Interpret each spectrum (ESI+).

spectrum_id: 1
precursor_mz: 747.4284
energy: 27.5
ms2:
  747.4290: 100  # C39H64NaO12+ precursor
  469.2047: 8  # C21H34NaO10+
  67.0550: 6  # C5H7+
  85.0290: 6  # C4H5O2+
  61.0293: 5  # C2H5O2+
  81.0706: 5  # C6H9+
  519.2957: 4
  93.0704: 4  # C7H9+
  97.0287: 4  # C5H5O2+
  81.0341: 4  # C5H5O+
Annotation: Likely formula C39H64O12 ([M+Na]+, ion C39H64NaO12+).

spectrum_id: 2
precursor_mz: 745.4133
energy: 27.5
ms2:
  745.4130: 100  # C39H62NaO12+ precursor
  467.1893: 11  # C21H32NaO10+
  249.1100: 8  # C12H18NaO4+
  519.2925: 6  # C27H44NaO8+
  67.0551: 6  # C5H7+
  81.0707: 5  # C6H9+
  93.0705: 5  # C7H9+
  73.0292: 4  # C3H5O2+
  163.1124: 4  # C11H15O+
  61.0293: 4  # C2H5O2+
Annotation: Likely formula C39H62O12 ([M+Na]+, ion C39H62NaO12+).

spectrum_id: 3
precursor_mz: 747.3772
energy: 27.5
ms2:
  747.3775: 100  # C34H60NaO16+ precursor
  501.2309: 16  # C22H38NaO11+
  81.0341: 11  # C5H5O+
  479.1703: 9
  85.0289: 9  # C4H5O2+
  487.2135: 8
  97.0291: 7  # C5H5O2+
  67.0551: 7  # C5H7+
  443.1903: 7  # C19H32NaO10+
  91.0548: 6  # C7H7+
Annotation: Likely formula C34H60O16 ([M+Na]+, ion C34H60NaO16+).

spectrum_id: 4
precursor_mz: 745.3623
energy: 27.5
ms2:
  745.3597: 100  # C34H58NaO16+ precursor
  501.2322: 16  # C22H38NaO11+
  301.0891: 11  # C11H18NaO8+
  529.2255: 11  # C23H38NaO12+
  283.1519: 9  # C13H24NaO5+
  573.2515: 7  # C25H42NaO13+
  427.1929: 7
  85.0291: 5  # C4H5O2+
  385.1833: 5  # C17H30NaO8+
  81.0343: 5  # C5H5O+
Annotation: Ion formula probably C34H58NaO16+.

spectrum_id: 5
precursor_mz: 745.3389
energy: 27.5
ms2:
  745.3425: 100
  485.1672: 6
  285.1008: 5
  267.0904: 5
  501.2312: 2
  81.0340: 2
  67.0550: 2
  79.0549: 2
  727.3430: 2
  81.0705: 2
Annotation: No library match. Formula candidates: C34H53N2O16+, score 0.48. By mass alone: 81.0705 C6H9+, 81.0340 C5H5O+, 79.0549 C6H7+, 67.0550 C5H7+.

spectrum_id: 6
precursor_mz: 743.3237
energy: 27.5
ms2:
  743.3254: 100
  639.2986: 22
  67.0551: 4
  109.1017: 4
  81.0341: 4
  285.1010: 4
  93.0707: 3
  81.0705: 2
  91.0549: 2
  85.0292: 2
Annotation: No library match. No formula scored well. By mass alone: 109.1017 C8H13+, 93.0707 C7H9+, 91.0549 C7H7+, 85.0292 C4H5O2+, 81.0705 C6H9+, 81.0341 C5H5O+.

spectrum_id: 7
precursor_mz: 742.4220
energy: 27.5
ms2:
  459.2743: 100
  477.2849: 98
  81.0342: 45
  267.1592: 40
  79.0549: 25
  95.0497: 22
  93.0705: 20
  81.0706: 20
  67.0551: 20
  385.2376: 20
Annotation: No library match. No formula scored well. By mass alone: 95.0497 C6H7O+, 93.0705 C7H9+, 81.0706 C6H9+, 81.0342 C5H5O+, 79.0549 C6H7+.

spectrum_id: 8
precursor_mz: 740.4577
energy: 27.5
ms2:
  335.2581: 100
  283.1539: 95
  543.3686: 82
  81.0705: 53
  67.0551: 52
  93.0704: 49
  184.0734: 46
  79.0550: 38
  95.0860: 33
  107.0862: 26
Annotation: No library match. Formula candidates: C39H66NO12+, score 0.43. By mass alone: 107.0862 C8H11+, 95.0860 C7H11+, 93.0704 C7H9+, 81.0705 C6H9+, 79.0550 C6H7+.

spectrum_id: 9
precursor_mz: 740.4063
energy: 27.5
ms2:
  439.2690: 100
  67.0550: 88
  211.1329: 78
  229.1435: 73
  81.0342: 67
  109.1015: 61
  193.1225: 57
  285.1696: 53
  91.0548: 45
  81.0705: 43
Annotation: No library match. Formula candidates: C34H62NO16+, score 0.70. Top candidate: [M+NH4]+ of C34H58O16. Assuming C34H62NO16+: main product ions: 439.2690 C24H39O7+, 285.1696 C15H25O5+, 229.1435 C12H21O4+, 211.1329 C12H19O3+, 193.1225 C12H17O2+, 109.1015 C8H13+, 91.0548 C7H7+, 81.0705 C6H9+, 81.0342 C5H5O+, 67.0550 C5H7+.

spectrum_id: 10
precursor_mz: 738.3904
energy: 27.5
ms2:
  491.2641: 100
  267.1592: 94  # C15H23O4+
  299.1488: 72  # C15H23O6+
  81.0342: 69  # C5H5O+
  473.2530: 33
  133.1013: 33  # C10H13+
  91.0548: 29  # C7H7+
  81.0705: 24  # C6H9+
  83.0862: 23  # C6H11+
  95.0496: 23  # C6H7O+
Annotation: Ion formula probably C34H60NO16+.

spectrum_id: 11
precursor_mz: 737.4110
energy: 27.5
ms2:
  81.0706: 100  # C6H9+
  81.0342: 93  # C5H5O+
  291.1954: 75  # C18H27O3+
  67.0551: 62  # C5H7+
  79.0549: 58  # C6H7+
  211.1329: 53  # C12H19O3+
  91.0548: 50  # C7H7+
  95.0497: 45  # C6H7O+
  93.0704: 42  # C7H9+
  83.0498: 40  # C5H7O+
Annotation: Ion formula probably C39H61O13+.

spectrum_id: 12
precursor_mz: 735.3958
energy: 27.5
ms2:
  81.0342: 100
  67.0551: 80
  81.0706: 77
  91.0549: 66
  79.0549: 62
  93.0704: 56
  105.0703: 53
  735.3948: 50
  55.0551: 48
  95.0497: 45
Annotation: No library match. No formula scored well. By mass alone: 105.0703 C8H9+, 95.0497 C6H7O+, 93.0704 C7H9+, 91.0549 C7H7+, 81.0706 C6H9+, 81.0342 C5H5O+, 79.0549 C6H7+. Often a marker: 91.0549 (benzyl or tropylium); isomers are possible.

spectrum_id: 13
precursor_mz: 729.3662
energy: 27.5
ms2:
  729.3665: 100  # C34H58NaO15+ precursor
  501.2307: 10  # C22H38NaO11+
  469.2050: 9  # C21H34NaO10+
  85.0290: 5  # C4H5O2+
  283.1516: 4  # C13H24NaO5+
  97.0289: 3  # C5H5O2+
  61.0292: 3  # C2H5O2+
  91.0549: 3  # C7H7+
  193.1223: 2  # C12H17O2+
  69.0343: 2  # C4H5O+
Annotation: Ion formula probably C34H58NaO15+.

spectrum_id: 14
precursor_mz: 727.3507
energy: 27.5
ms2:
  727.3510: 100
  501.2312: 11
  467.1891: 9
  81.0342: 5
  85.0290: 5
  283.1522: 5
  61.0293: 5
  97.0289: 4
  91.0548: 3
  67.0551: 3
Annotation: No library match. Formula candidates: C34H56NaO15+, score 0.28. By mass alone: 97.0289 C5H5O2+, 91.0548 C7H7+, 85.0290 C4H5O2+, 81.0342 C5H5O+. Often a marker: 91.0548 (benzyl or tropylium); isomers are possible.

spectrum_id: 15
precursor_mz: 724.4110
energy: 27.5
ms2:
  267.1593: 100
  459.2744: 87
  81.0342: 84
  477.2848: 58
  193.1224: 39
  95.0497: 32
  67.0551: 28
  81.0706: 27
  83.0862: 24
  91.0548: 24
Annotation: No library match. No formula scored well. By mass alone: 95.0497 C6H7O+, 91.0548 C7H7+, 83.0862 C6H11+, 81.0706 C6H9+, 81.0342 C5H5O+. Often a marker: 91.0548 (benzyl or tropylium); isomers are possible.

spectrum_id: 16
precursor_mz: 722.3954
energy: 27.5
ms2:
  475.2693: 100
  81.0342: 36  # C5H5O+
  457.2585: 23
  267.1590: 22  # C15H23O4+
  283.1539: 17  # C15H23O5+
  93.0704: 14  # C7H9+
  67.0550: 13  # C5H7+
  79.0549: 13  # C6H7+
  81.0705: 13  # C6H9+
  95.0497: 13  # C6H7O+
Annotation: Ion formula probably C34H60NO15+.

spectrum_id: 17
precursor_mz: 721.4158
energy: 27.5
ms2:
  81.0706: 100  # C6H9+
  81.0342: 88  # C5H5O+
  67.0551: 87  # C5H7+
  79.0549: 82  # C6H7+
  93.0705: 77  # C7H9+
  91.0548: 71  # C7H7+
  105.0703: 71  # C8H9+
  541.3522: 71  # C33H49O6+
  275.2009: 63  # C18H27O2+
  119.0857: 61  # C9H11+
Annotation: Likely formula C39H60O12 ([M+H]+, ion C39H61O12+).

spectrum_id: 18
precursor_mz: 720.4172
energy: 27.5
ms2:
  473.2901: 100
  81.0342: 35  # C5H5O+
  267.1591: 31  # C15H23O4+
  281.1748: 23  # C16H25O4+
  93.0704: 23  # C7H9+
  79.0549: 22  # C6H7+
  91.0548: 20  # C7H7+
  67.0551: 18  # C5H7+
  81.0706: 17  # C6H9+
  105.0704: 15  # C8H9+
Annotation: Ion formula probably C35H62NO14+.

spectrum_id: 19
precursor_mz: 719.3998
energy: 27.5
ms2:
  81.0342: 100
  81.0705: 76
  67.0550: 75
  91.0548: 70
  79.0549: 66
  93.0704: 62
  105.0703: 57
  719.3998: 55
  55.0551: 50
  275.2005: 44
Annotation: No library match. Formula candidates: C39H59O12+, score 0.77. Top candidate: [M+H]+ of C39H58O12. Assuming C39H59O12+: fragment formulas: 275.2005 C18H27O2+, 105.0703 C8H9+, 93.0704 C7H9+, 91.0548 C7H7+, 81.0705 C6H9+, 81.0342 C5H5O+, 79.0549 C6H7+, 67.0550 C5H7+, 55.0551 C4H7+.

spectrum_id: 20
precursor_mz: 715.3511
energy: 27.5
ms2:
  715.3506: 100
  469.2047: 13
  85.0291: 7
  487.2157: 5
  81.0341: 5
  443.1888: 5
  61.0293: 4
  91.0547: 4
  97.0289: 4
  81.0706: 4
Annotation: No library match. No formula scored well. By mass alone: 97.0289 C5H5O2+, 91.0547 C7H7+, 85.0291 C4H5O2+, 81.0706 C6H9+, 81.0341 C5H5O+. Often a marker: 91.0547 (benzyl or tropylium); isomers are possible.

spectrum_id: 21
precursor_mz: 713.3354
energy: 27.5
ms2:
  713.3345: 100  # C33H54NaO15+ precursor
  469.2047: 15  # C21H34NaO10+
  301.0894: 14  # C11H18NaO8+
  541.2251: 8  # C24H38NaO12+
  385.1833: 7  # C17H30NaO8+
  85.0290: 5  # C4H5O2+
  373.1103: 5  # C14H22NaO10+
  443.1888: 5  # C19H32NaO10+
  185.0418: 5  # C6H10NaO5+
  611.3022: 4
Annotation: Ion formula probably C33H54NaO15+.

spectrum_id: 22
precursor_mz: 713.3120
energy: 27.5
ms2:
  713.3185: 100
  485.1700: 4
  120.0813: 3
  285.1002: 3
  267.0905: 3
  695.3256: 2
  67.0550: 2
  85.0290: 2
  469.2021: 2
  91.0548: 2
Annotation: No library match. No formula scored well. By mass alone: 120.0813 C8H10N+, 91.0548 C7H7+, 85.0290 C4H5O2+, 67.0550 C5H7+. Often a marker: 120.0813 (phenylalanine immonium), 91.0548 (benzyl or tropylium); isomers are possible.

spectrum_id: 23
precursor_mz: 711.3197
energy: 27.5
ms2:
  711.3184: 100  # C33H52NaO15+ precursor
  467.1891: 14  # C21H32NaO10+
  301.0898: 10  # C11H18NaO8+
  581.2953: 9
  85.0291: 7  # C4H5O2+
  385.1830: 7  # C17H30NaO8+
  373.1116: 5  # C14H22NaO10+
  91.0395: 5  # C3H7O3+
  185.0421: 5  # C6H10NaO5+
  67.0551: 5  # C5H7+
Annotation: Ion formula probably C33H52NaO15+.
Chance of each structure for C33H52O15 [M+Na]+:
0.14 Nitric oxide production-IN-1, C=C(CCC1(O)OC2CC3C4C(O)C(=O)C5(O)C(O)C(O)C(O)C(O)C5(C)C4CCC3(C)C2C1C)COC1OC(CO)C(O)C(O)C1O
0.05 CC1COC2(CC1OC1OC(CO)C(O)C(O)C1O)OC1CC3C4C(O)C(=O)C5(O)C(O)C(O)C(O)C(O)C5(C)C4CCC3(C)C1C2C
0.81 other

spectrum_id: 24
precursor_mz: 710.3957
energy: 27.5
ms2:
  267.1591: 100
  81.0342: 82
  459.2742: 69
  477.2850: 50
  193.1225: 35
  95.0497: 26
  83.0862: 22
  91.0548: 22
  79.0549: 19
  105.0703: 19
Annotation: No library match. No formula scored well. By mass alone: 105.0703 C8H9+, 95.0497 C6H7O+, 91.0548 C7H7+, 83.0862 C6H11+, 81.0342 C5H5O+, 79.0549 C6H7+. Often a marker: 91.0548 (benzyl or tropylium); isomers are possible.

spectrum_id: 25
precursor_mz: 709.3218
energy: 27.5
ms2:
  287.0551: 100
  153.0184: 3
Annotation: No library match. Formula candidates: C39H49O12+, score 0.70. Top candidate: [M+H]+ of C39H48O12.

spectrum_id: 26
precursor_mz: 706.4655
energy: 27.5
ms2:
  184.0735: 100  # C5H15NO4P+
  86.0971: 31  # C5H12N+
  125.0001: 20  # C2H6O4P+
  706.4679: 9  # C36H69NO10P+ precursor
  60.0817: 6  # C3H10N+
  71.0737: 3
  98.9848: 3
  104.1077: 2
Annotation: Ion formula C36H69NO10P+; adduct and structure open. Likely class: Glycerophospholipids.

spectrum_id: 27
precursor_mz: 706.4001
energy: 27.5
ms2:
  267.1591: 100  # C15H23O4+
  81.0342: 82  # C5H5O+
  459.2741: 61
  477.2847: 38
  193.1224: 36  # C12H17O2+
  95.0497: 31  # C6H7O+
  509.2736: 30
  91.0548: 29  # C7H7+
  81.0706: 29  # C6H9+
  83.0862: 29  # C6H11+
Annotation: Likely formula C34H56O14 ([M+NH4]+, ion C34H60NO14+).

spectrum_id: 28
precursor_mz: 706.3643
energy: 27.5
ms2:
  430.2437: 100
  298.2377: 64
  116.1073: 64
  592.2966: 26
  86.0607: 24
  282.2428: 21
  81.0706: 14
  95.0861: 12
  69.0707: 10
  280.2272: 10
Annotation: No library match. Formula candidates: C33H56NO15+, score 0.64. Assuming C33H56NO15+: fragment formulas: 592.2966 C27H46NO13+, 430.2437 C21H36NO8+, 298.2377 C17H32NO3+, 282.2428 C17H32NO2+, 280.2272 C17H30NO2+, 95.0861 C7H11+, 81.0706 C6H9+, 69.0707 C5H9+.

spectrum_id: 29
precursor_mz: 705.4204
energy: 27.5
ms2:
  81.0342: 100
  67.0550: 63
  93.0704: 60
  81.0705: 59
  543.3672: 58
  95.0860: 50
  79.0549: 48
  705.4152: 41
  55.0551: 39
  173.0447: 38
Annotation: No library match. Formula candidates: C39H61O11+, score 0.76. Top candidate: [M+H]+ of C39H60O11. Assuming C39H61O11+: main product ions: 543.3672 C33H51O6+, 173.0447 C7H9O5+, 95.0860 C7H11+, 93.0704 C7H9+, 81.0705 C6H9+, 81.0342 C5H5O+, 79.0549 C6H7+, 67.0550 C5H7+, 55.0551 C4H7+. Losses from the precursor: C6H10O5 to 543.3672.

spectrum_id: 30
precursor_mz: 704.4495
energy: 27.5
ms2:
  184.0734: 100  # C5H15NO4P+
  86.0971: 29  # C5H12N+
  125.0001: 18  # C2H6O4P+
  704.4499: 8  # C36H67NO10P+ precursor
  60.0816: 7  # C3H10N+
  98.9847: 3
  71.0737: 2
  104.1075: 2
Annotation: A weak lead: PC 28:3;O2, C36H66NO10P, [M+H]+.

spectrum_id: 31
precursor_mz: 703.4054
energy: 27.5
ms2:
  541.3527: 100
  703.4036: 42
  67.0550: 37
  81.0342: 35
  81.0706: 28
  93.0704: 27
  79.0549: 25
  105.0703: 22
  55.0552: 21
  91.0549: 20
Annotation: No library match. Formula candidates: C39H59O11+, score 0.76. Top candidate: [M+H]+ of C39H58O11. Assuming C39H59O11+: peaks explained: 541.3527 C33H49O6+, 105.0703 C8H9+, 93.0704 C7H9+, 91.0549 C7H7+, 81.0706 C6H9+, 81.0342 C5H5O+, 79.0549 C6H7+, 67.0550 C5H7+, 55.0552 C4H7+. Losses from the precursor: C6H10O5 to 541.3527.

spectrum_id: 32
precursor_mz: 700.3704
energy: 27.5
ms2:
  120.0810: 100  # C8H10N+
  86.0970: 53  # C5H12N+
  682.3595: 23  # C39H48N5O6+ (loss of H2O)
  299.1390: 17  # C17H19N2O3+
  700.3698: 16  # C39H50N5O7+ precursor
  446.2075: 15  # C26H28N3O4+
  457.1760: 11  # C27H25N2O5+
  226.1913: 10  # C12H24N3O+
  535.2917: 9  # C30H39N4O5+
  103.0547: 7  # C8H7+
Annotation: Ion formula probably C39H50N5O7+.

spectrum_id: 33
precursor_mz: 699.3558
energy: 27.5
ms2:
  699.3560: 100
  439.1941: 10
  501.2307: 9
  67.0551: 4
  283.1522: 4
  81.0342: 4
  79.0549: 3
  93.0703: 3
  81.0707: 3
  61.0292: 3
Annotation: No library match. No formula scored well. By mass alone: 93.0703 C7H9+, 81.0707 C6H9+, 81.0342 C5H5O+, 79.0549 C6H7+.

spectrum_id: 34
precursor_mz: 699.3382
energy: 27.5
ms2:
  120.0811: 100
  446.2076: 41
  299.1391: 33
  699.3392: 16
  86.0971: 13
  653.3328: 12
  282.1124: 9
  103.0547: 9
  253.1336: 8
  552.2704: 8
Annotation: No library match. Formula candidates: C39H47N4O8+, score 0.22. Losses from the precursor: CH2O2 to 653.3328. By mass alone: 120.0811 C8H10N+, 103.0547 C8H7+, 86.0971 C5H12N+. Often a marker: 120.0811 (phenylalanine immonium); isomers are possible.

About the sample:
Study organism: Causonis japonica
Mass spectrometer: Q Exactive
Data set: Reference metabolome of Causonis japonica, several tissues, redundant spectra removed
